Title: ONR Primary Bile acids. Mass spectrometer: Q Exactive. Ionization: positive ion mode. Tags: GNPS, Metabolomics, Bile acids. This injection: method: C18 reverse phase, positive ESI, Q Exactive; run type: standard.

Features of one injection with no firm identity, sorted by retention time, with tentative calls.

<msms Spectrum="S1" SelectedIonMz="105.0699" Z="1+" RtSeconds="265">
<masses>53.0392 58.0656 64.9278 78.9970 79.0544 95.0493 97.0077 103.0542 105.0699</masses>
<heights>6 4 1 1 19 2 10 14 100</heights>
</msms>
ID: Ion formula C8H9+; adduct and structure open.

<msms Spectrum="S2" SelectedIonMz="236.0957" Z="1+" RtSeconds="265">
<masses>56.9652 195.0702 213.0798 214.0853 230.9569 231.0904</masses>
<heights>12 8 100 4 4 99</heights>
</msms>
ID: Reads as calcium adduct ion (CaC11H18NO2+).

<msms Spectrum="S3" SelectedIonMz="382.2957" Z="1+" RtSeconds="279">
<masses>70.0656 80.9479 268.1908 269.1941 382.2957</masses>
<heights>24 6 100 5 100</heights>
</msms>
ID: Tentative formulas, best first: C22H40NO4+ (69% of fragment height). Under C22H40NO4+: fragment formulas: 268.1908 C15H26NO3+, 70.0656 C4H8N+. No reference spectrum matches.

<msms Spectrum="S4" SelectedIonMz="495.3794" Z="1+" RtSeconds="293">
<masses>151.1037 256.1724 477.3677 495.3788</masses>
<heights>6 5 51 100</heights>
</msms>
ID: Ion formula probably C28H51N2O5+.
Possible structures for C28H50N2O5 [M+H]+ (probability): OC1CCCCCC2(O)CCCN3CCC(CCCCCCC4(O)CCCN5CCC1OC54)OC32 (in silico) 0.07; [O-][N+]12CCCC3(O)CCCCCCC4CCN5CCCC(O)(CCCCCCC(CC1)OC32)C5O4 0.04; something else 0.89
Assigned peaks: 477.3677 = C28H49N2O4+ loss of H2O; 495.3788 = C28H51N2O5+ precursor

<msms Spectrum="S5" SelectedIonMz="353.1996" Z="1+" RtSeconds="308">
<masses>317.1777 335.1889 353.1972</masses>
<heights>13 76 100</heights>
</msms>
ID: Precursor loses H2O to 335.1889, 2 H2O to 317.1777. Tentative formulas, best first: C19H30ClN2O2+ (59% of fragment height). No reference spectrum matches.

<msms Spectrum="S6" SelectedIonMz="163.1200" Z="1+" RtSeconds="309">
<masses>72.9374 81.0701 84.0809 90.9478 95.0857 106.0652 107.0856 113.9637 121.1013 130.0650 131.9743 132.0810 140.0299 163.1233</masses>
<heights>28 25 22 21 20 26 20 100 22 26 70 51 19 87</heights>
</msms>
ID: Small ions: 95.0857 C7H11+, 84.0809 C5H10N+, 81.0701 C6H9+. Often a marker: 84.0809 (lysine or pipecolate immonium); isomers are possible. Formula: undetermined. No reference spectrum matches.

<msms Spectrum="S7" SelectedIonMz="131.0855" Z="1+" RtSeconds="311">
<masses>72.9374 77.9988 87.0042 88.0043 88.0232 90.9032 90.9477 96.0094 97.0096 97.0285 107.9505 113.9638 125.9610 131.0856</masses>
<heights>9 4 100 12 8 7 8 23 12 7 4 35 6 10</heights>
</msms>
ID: Ion formula probably C10H11+. Some main peaks are unassigned, so the spectrum may be mixed.

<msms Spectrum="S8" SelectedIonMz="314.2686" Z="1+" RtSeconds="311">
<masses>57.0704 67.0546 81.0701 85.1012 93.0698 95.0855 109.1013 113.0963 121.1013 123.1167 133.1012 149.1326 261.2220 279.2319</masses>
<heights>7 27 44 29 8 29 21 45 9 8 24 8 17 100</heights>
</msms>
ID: Tentatively the lipid FA 18:2;O (C18H32O3, [M+NH4]+).
Assigned peaks: 57.0704 = C4H9+; 67.0546 = C5H7+; 81.0701 = C6H9+; 85.1012 = C6H13+; 93.0698 = C7H9+; 95.0855 = C7H11+; 109.1013 = C8H13+; 113.0963 = C7H13O+; 121.1013 = C9H13+ loss of C9H23NO3; 123.1167 = C9H15+ loss of C9H21NO3; 133.1012 = C10H13+ loss of C8H23NO3; 149.1326 = C11H17+ loss of C7H19NO3; 261.2220 = C18H29O+ loss of 2 H2O + NH3; 279.2319 = C18H31O2+ loss of H2O + NH3
